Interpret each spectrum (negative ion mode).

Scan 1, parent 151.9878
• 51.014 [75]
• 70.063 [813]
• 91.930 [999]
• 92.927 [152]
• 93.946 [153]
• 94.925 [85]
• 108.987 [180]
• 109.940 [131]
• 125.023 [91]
Reads as inorganic or metal-containing ion. Retention 2.1 min. CE 21.5.

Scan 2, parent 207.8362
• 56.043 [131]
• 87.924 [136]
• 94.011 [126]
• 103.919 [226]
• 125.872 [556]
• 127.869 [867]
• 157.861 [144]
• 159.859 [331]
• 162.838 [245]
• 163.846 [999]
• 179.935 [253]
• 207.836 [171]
Reads as inorganic or metal-containing ion. Retention 2.1 min. CE 21.5.

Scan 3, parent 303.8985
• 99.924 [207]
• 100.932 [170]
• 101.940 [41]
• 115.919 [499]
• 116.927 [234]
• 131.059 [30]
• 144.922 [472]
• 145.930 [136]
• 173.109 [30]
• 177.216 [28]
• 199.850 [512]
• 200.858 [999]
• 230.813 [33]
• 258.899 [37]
Reads as inorganic or metal-containing ion. Retention 2.1 min. CE 21.5.

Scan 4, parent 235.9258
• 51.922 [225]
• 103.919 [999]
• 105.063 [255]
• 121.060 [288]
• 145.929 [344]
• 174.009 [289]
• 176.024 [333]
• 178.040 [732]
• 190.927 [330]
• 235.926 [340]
Reads as inorganic or metal-containing ion. Retention 2.1 min. CE 21.5.

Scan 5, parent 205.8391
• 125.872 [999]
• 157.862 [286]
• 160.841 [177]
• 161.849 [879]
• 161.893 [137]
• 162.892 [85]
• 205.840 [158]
Reads as inorganic or metal-containing ion. Retention 2.1 min. CE 21.5.

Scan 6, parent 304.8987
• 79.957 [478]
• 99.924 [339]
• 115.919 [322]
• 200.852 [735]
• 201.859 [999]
Reads as inorganic or metal-containing ion. The spectrum may be mixed. Retention 2.2 min. CE 21.5.

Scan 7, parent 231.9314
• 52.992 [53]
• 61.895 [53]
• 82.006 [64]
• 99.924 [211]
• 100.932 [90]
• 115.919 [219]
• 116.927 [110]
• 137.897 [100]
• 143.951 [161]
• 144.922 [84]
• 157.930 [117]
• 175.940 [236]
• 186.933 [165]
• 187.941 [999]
Reads as inorganic or metal-containing ion. Retention 2.2 min. CE 21.5.

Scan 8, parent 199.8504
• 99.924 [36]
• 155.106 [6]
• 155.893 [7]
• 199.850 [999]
Reads as inorganic or metal-containing ion. This scan alone may not settle the call. Retention 2.2 min. CE 21.5.

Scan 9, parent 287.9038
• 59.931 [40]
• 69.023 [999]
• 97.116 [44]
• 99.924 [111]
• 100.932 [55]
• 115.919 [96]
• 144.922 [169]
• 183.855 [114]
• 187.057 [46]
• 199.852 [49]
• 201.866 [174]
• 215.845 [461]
Reads as inorganic or metal-containing ion. Retention 2.2 min. CE 21.5.

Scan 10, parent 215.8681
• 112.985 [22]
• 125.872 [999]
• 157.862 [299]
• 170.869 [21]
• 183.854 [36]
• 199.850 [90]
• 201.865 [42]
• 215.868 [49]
Reads as inorganic or metal-containing ion. Retention 2.1 min. CE 21.5.

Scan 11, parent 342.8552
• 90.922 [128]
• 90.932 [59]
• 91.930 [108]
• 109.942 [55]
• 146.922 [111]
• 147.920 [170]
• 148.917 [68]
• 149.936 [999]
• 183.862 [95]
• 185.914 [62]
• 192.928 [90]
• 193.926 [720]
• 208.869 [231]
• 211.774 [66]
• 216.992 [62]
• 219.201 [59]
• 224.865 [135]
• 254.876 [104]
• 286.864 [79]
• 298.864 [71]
Reads as inorganic or metal-containing ion. Retention 2.1 min. CE 21.5.

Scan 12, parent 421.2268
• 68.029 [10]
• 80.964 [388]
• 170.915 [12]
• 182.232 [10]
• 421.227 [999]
Best ion formula, uncertain: C20H37O7S-. Retention 2.1 min. CE 21.5.

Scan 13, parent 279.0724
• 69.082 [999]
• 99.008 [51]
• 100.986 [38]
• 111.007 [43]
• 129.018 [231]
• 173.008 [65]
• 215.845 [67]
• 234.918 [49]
Composition C10H15O9-; not identified further. This scan alone may not settle the call. Some main peaks are unassigned, so the spectrum may be mixed. Retention 2.1 min. CE 21.5.

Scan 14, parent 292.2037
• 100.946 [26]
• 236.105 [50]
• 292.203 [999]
Best ion formula, uncertain: C15H31O3S-. The selected precursor is its M+1 isotope peak. Retention 2.2 min. CE 21.5.

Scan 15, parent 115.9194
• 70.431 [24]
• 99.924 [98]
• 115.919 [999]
Reads as inorganic or metal-containing ion. This scan alone may not settle the call. Retention 2.2 min. CE 21.5.

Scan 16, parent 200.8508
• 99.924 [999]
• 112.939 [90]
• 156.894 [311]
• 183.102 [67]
Reads as inorganic or metal-containing ion. This scan alone may not settle the call. The spectrum may be mixed. Retention 2.1 min. CE 21.5.

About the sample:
Sample origin: Solanum lycopersicum
Instrument: Thermo Q Exactive Plus Orbitrap
Run details: method: C30 reversed phase, negative mode; treatment: control (no waterlogging); material: roots; extract: isopropanol/chloroform/methanol lipid extraction; strain: Moneymaker; chromatography: Reversed phase; Thermo Accucore C30 (150 x 2.1mm,2.6um)
Project: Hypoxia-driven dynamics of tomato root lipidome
